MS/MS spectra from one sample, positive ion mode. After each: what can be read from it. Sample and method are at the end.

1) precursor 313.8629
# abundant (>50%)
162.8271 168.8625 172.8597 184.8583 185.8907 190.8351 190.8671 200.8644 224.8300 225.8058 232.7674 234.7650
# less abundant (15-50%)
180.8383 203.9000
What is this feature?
Reads as inorganic or metal-containing ion. (p = 0.65). Retention 14.6 min.

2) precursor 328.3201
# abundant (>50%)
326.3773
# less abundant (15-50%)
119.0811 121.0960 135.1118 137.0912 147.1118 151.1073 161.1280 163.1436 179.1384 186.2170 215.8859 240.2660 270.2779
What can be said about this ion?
Tentative composition C20H42NO2+. Much of the strong signal is not assigned to this ion. Retention 11.7 min.

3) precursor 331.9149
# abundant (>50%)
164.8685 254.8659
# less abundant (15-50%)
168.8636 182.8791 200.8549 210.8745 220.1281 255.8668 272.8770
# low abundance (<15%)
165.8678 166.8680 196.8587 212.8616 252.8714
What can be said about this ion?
Reads as inorganic or metal-containing ion. (p = 0.80). Retention 14.3 min.

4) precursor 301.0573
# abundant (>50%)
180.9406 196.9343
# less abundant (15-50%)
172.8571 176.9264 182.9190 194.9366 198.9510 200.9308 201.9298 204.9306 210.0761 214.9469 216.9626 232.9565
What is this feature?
Reads as inorganic or metal-containing ion. (p = 0.65). Retention 5.7 min.

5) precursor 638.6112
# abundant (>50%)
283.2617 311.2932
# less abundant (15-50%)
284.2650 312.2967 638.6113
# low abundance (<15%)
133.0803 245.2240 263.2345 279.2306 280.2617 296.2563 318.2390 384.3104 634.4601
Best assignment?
Tentative composition C40H80NO4+. Retention 12.8 min.

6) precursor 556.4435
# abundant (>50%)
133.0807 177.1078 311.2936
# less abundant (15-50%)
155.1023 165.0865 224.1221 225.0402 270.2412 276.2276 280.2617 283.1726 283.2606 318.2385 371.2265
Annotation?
Tentative composition C28H62NO9+. Much of the strong signal is not assigned to this ion. Retention 10.4 min.

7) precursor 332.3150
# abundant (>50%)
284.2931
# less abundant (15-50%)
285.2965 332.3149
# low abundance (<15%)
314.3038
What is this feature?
Tentative composition C19H42NO3+. Retention 8.2 min.

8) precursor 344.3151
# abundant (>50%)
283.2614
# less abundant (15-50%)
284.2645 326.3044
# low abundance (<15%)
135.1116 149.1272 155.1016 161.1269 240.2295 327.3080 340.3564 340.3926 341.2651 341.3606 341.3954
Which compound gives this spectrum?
Tentative composition C20H42NO3+. Retention 10.5 min.

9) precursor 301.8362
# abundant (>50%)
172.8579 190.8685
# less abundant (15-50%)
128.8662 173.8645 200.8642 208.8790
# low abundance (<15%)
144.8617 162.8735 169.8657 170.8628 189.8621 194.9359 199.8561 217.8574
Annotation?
Reads as inorganic or metal-containing ion. (p = 0.65). Retention 14.5 min.

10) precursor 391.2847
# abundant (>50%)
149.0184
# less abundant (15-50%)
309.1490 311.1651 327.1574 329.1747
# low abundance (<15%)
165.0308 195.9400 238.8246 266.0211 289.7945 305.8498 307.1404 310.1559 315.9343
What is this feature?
Tentative composition C24H39O4+. Much of the strong signal is not assigned to this ion. Retention 17.0 min.

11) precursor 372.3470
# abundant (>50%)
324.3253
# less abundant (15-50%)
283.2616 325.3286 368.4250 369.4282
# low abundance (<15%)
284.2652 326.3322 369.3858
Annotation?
Tentative composition C22H46NO3+. Retention 14.1 min.

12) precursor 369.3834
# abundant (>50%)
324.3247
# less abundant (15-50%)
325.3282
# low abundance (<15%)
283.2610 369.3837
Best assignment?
Ion formula C23H49N2O+; adduct and structure open. Retention 9.1 min.

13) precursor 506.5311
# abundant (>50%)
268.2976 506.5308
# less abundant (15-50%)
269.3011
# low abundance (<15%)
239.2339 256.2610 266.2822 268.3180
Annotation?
Tentative composition C34H68NO+. Retention 12.6 min.

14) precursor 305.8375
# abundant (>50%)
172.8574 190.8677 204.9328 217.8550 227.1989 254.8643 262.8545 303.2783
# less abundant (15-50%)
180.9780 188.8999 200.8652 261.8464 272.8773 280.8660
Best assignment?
Reads as inorganic or metal-containing ion. (p = 0.65). Retention 16.2 min.

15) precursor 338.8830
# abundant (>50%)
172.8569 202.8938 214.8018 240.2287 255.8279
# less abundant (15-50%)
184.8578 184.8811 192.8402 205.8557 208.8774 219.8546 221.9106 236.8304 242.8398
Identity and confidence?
Reads as inorganic or metal-containing ion. (p = 0.65). Retention 14.6 min.

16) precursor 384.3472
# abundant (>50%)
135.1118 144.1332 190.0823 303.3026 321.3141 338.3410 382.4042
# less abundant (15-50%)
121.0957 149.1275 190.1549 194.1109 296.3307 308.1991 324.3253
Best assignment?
Tentative composition C23H46NO3+. Much of the strong signal is not assigned to this ion. Retention 12.0 min.

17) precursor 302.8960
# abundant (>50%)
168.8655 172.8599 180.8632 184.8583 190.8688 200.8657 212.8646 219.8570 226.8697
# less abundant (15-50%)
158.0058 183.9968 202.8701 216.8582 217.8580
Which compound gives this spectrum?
Reads as inorganic or metal-containing ion. (p = 0.65). Retention 14.3 min.

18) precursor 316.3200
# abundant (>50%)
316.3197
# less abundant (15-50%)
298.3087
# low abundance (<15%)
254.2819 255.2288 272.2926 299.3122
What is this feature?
Tentative composition C19H42NO2+. Retention 8.0 min.

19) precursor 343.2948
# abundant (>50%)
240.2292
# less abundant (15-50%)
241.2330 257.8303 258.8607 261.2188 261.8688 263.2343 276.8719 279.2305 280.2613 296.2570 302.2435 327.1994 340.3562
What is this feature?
Tentative composition C19H39N2O3+. Much of the strong signal is not assigned to this ion. Retention 14.3 min.

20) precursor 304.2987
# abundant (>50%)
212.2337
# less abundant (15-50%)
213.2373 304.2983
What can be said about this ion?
Tentative composition C21H38N+. A better scan would help confirm this. Much of the strong signal is not assigned to this ion. Retention 8.2 min.

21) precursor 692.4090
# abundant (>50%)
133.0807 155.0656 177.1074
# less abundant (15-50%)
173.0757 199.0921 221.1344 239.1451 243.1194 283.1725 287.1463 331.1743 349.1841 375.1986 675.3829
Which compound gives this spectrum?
Tentative composition C30H62NO16+. Much of the strong signal is not assigned to this ion. Retention 5.0 min.

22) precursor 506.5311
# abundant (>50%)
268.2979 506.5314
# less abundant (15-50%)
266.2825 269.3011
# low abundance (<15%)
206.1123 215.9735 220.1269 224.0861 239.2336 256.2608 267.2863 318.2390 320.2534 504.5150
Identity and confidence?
Tentative composition C34H68NO+. Retention 9.6 min.

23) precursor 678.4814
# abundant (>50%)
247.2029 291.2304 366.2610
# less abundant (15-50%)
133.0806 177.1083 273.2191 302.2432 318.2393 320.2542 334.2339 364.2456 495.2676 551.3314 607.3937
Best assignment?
Tentative composition C35H68NO11+. Retention 9.9 min.

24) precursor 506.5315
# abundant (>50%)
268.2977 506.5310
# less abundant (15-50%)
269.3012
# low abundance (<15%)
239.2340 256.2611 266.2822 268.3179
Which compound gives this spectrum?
Tentative composition C34H68NO+. Retention 13.0 min.

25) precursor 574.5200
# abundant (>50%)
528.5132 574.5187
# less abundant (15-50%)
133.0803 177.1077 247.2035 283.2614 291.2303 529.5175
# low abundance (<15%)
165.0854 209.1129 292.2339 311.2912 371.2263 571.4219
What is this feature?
Tentative composition C35H69NNaO3+. Another ion of the same compound would help confirm this. Retention 13.5 min.

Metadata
Organism or sample type: Aspergillus nidulans
Instrument: impact II
Run details: strain: FGSC A4; method: Bruker impact II; medium: AF6
Study: Aspergillus nidulans FGSC A4 in different media
Accession: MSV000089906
